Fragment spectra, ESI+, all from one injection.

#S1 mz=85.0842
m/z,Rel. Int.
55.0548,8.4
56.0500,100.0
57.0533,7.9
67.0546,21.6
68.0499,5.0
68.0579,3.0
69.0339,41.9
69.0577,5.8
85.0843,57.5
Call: Composition C5H10N+; not identified further. The selected precursor is its M+1 isotope peak. Retention time: 14 s.

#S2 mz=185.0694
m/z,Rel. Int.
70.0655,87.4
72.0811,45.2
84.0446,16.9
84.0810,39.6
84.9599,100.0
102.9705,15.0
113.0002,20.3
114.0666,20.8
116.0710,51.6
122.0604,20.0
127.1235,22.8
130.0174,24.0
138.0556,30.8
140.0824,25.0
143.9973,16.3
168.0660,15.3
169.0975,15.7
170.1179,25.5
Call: Low-mass fragments fit 168.0660 C8H10NO3+, 138.0556 C7H8NO2+, 122.0604 C7H8NO+, 116.0710 C5H10NO2+, 84.0446 C4H6NO+, 72.0811 C4H10N+, 70.0655 C4H8N+. Possible markers: 84.0446 (glutamate or glutamine fragment), 70.0655 (proline immonium). Retention time: 15 s.

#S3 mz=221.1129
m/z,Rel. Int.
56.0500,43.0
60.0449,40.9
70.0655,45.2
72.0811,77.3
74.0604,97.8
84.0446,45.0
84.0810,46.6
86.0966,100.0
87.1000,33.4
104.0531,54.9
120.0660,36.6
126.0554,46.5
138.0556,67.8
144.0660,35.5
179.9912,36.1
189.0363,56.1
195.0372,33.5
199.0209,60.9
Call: Formula candidates: C8H17N2O5+, score 0.72. Top candidate: [M+H]+ of C8H16N2O5. If C8H17N2O5+: peaks explained: 144.0660 C6H10NO3+, 138.0556 C7H8NO2+, 126.0554 C6H8NO2+, 120.0660 C4H10NO3+, 86.0966 C5H12N+, 84.0810 C5H10N+, 84.0446 C4H6NO+, 74.0604 C3H8NO+, 72.0811 C4H10N+, 70.0655 C4H8N+, 60.0449 C2H6NO+, 56.0500 C3H6N+. Retention time: 19 s.

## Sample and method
Organism: Mus musculus
Instrument: Q-Exactive
Sample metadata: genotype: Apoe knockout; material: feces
Project: ApoEKO IHC mousegut
MassIVE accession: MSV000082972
